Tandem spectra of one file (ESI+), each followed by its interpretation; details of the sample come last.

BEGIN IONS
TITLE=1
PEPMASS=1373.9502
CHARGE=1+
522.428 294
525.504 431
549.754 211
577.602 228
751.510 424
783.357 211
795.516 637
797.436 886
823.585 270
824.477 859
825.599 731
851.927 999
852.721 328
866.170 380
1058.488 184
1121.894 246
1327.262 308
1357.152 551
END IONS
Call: Ion formula probably C75H139O17P2+. This ion alone may not settle the call. Some main peaks are unassigned, so the spectrum may be mixed. RT = 24.7 min

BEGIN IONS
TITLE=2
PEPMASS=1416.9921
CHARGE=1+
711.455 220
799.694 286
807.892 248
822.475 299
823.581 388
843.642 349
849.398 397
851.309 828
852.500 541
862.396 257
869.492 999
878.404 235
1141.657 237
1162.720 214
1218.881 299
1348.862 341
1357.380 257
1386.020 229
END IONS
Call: Ion formula probably C77H144NO17P2+. Some main peaks are unassigned, so the spectrum may be mixed. RT = 24.7 min

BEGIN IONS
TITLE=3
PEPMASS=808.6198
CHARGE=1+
95.086 102 C7H11+
97.065 78 C6H9O+
120.966 524
121.101 76 C9H13+
135.117 79 C10H15+
145.998 104
164.009 698
184.074 205 C5H15NO4P+
252.269 117 C17H34N+
264.269 999 C18H34N+
278.284 405 C19H36N+
282.280 112 C18H36NO+
307.300 213 C21H39O+
363.362 104 C25H47O+
497.301 171
645.618 189 C43H81O3+
667.601 206
765.577 562
END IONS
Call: Ion formula probably C47H87NO7P+. A better scan would help confirm this. RT = 25.0 min

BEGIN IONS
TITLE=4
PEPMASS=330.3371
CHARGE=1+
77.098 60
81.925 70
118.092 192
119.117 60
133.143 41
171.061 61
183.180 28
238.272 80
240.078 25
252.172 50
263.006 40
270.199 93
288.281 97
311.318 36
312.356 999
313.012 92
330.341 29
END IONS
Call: Ion formula probably C20H44NO2+. Some main peaks are unassigned, so the spectrum may be mixed. RT = 24.7 min

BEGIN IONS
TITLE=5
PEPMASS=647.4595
347.209 66
385.306 92
441.447 999 C32H57+
591.454 253
END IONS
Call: Likely Irgafos 168, CC(C)(C)c1ccc(OP(Oc2ccc(C(C)(C)C)cc2C(C)(C)C)Oc2ccc(C(C)(C)C)cc2C(C)(C)C)c(C(C)(C)C)c1 (C42H63O3P, [M+H]+). A better scan would help confirm this. RT = 24.9 min.
Chance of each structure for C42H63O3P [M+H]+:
- 72% Irgafos 168, CC(C)(C)c1ccc(OP(Oc2ccc(C(C)(C)C)cc2C(C)(C)C)Oc2ccc(C(C)(C)C)cc2C(C)(C)C)c(C(C)(C)C)c1
- 28% none of these

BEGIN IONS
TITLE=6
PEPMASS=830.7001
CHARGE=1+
184.029 999 C8H9O3P+•
787.733 25
END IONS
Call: Ion formula probably C48H97NO7P+. A better scan would help confirm this. RT = 25.0 min

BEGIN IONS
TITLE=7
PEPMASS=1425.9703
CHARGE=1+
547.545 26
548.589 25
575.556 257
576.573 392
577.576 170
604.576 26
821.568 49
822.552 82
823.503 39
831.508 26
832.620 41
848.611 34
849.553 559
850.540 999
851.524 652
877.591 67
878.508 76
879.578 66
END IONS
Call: Ion formula probably C77H142NaO17P2+. The selected precursor is its M+2 isotope peak. RT = 25.1 min

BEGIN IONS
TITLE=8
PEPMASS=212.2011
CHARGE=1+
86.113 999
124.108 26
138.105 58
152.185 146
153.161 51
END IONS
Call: Ion formula probably C13H26NO+. Some main peaks are unassigned, so the spectrum may be mixed. RT = 25.0 min

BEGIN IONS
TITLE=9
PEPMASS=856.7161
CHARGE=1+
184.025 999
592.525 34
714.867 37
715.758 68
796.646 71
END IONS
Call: Ion formula probably C50H99NO7P+. A better scan would help confirm this. RT = 24.9 min

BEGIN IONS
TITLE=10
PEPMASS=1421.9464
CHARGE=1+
95.086 64 C7H11+
97.101 29
109.102 36
121.101 47 C9H13+
135.117 34
176.993 38
219.211 29
237.221 47 C16H29O+
256.959 118 C3H8NaO8P2+
263.238 35
265.253 36
274.970 999 C3H10NaO9P2+
547.472 204
573.488 333
575.505 334
585.226 30
601.521 154
847.450 29
END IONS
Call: A weak lead: CL 68:5, C77H140O17P2, [M+Na]+. This ion alone may not settle the call. RT = 24.8 min

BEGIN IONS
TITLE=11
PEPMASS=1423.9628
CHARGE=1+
95.086 59 C7H11+
97.101 34
109.101 27
121.101 37
123.117 24
135.117 40 C10H15+
149.133 20
176.992 34
195.003 31
237.222 48 C16H29O+
256.959 104 C3H8NaO8P2+
265.253 57 C18H33O+
274.970 999 C3H10NaO9P2+
547.474 53
575.504 902
585.222 36
603.534 44
849.464 55
END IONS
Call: A weak lead: CL 68:4, C77H142O17P2, [M+Na]+. RT = 25.1 min

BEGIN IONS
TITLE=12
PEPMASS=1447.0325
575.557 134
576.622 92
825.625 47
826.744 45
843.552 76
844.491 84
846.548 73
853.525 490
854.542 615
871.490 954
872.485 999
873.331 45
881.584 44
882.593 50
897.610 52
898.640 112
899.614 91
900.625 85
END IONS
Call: Ion formula probably C79H148NO17P2+. The selected precursor is its M+2 isotope peak. RT = 25.2 min

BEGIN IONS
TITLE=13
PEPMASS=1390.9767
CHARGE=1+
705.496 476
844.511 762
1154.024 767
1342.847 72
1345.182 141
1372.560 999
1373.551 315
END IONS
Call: Ion formula probably C75H142NO17P2+. A better scan would help confirm this. RT = 24.7 min

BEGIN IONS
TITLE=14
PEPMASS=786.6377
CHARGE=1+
95.086 45 C7H11+
97.101 45 C7H13+
109.101 30
111.117 24
121.101 24
123.117 24
135.117 27
184.074 227 C5H15NO4P+
294.316 85 C20H40N+
313.274 26
321.315 39
339.290 123 C21H39O3+
367.321 148 C23H43O3+
392.293 148 C20H43NO4P+
395.352 999 C25H47O3+
397.368 27
420.324 26
423.384 79 C27H51O3+
END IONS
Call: A weak lead: PE O-40:2, C45H88NO7P, [M+H]+. RT = 24.9 min

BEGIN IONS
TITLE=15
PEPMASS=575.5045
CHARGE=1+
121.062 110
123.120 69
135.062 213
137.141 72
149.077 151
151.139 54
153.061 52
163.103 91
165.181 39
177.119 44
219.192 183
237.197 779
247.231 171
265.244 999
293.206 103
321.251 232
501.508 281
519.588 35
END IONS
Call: Ion formula probably C37H67O4+. A better scan would help confirm this. Some main peaks are unassigned, so the spectrum may be mixed. RT = 25.1 min

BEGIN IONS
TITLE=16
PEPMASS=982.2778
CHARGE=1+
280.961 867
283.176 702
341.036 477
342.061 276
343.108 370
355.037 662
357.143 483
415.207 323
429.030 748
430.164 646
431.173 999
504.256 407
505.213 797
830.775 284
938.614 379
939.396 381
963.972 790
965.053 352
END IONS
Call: Reads as siloxane background ion. A better scan would help confirm this. RT = 25.0 min

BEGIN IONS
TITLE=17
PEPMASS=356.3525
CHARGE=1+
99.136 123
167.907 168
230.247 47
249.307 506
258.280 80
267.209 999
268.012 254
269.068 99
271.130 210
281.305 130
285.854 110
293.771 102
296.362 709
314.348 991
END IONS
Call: The ion is C22H46NO2+. Some main peaks are unassigned, so the spectrum may be mixed. RT = 24.9 min

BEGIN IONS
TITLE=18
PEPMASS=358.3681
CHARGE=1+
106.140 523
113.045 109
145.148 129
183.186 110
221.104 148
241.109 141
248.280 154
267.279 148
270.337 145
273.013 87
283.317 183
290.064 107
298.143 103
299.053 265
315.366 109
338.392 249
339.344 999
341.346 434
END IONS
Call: Ion formula probably C22H48NO2+. RT = 25.0 min

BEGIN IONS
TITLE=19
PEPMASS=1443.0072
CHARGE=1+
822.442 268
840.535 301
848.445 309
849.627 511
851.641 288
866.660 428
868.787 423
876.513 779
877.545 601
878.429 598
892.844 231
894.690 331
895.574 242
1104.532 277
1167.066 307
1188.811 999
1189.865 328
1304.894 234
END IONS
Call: Ion formula probably C79H146NO17P2+. Some main peaks are unassigned, so the spectrum may be mixed. RT = 24.9 min

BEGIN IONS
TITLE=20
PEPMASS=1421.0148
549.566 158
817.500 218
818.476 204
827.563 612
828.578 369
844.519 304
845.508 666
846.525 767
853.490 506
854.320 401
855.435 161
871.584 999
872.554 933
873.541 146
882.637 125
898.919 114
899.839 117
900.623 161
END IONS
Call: Ion formula probably C77H146NO17P2+. The selected precursor is its M+2 isotope peak. RT = 25.1 min

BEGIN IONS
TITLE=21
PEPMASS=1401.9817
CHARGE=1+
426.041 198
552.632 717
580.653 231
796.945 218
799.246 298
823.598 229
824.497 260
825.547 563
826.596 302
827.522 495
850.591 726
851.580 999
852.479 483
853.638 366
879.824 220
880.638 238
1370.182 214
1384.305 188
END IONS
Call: Ion formula probably C77H143O17P2+. This ion alone may not settle the call. Some main peaks are unassigned, so the spectrum may be mixed. RT = 25.1 min

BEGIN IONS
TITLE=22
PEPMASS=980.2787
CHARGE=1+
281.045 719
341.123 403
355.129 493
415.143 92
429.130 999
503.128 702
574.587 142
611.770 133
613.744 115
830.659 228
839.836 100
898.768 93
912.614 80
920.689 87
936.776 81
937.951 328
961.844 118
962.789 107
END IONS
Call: Reads as siloxane background ion. A better scan would help confirm this. RT = 25.0 min

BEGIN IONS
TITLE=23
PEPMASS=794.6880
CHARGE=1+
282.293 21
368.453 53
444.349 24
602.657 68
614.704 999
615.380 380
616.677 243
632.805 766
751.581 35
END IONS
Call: Ion formula probably C48H92NO7+. A better scan would help confirm this. Some main peaks are unassigned, so the spectrum may be mixed. RT = 24.6 min

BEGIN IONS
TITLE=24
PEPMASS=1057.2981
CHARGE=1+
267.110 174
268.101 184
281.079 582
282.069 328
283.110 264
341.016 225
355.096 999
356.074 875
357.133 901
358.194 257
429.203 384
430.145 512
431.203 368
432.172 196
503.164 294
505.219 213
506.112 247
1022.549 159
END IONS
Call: Reads as siloxane background ion. A better scan would help confirm this. RT = 25.3 min

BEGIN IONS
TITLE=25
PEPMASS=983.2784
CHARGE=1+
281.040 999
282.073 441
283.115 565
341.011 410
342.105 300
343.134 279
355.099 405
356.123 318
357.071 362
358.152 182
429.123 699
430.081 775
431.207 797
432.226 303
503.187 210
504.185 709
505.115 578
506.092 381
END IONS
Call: Reads as siloxane background ion. A better scan would help confirm this. RT = 24.8 min

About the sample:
Species: Homo sapiens
Instrument: LTQ Orbitrap Velos
Study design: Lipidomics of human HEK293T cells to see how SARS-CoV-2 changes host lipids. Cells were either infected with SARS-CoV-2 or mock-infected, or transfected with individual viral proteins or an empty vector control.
Material: cells
Treatment: empty vector control (PLVX)
Time: 48 h
Strain: HEK293T
Project: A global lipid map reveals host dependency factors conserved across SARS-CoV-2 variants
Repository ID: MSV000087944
